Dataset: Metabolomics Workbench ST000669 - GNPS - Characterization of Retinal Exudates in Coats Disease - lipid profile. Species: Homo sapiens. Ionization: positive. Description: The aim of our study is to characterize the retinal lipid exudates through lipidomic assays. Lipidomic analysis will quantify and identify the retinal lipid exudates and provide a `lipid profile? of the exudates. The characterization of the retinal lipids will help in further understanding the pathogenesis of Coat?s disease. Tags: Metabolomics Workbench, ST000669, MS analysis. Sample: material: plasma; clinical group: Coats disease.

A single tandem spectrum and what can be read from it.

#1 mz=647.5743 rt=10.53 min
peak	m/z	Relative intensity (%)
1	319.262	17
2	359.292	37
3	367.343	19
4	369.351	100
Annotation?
Probably CE 18:3, C45H74O2, as [M+H]+.
Peaks:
m/z 319.262 C21H35O2+
m/z 359.292 C24H39O2+
m/z 369.351 C27H45+
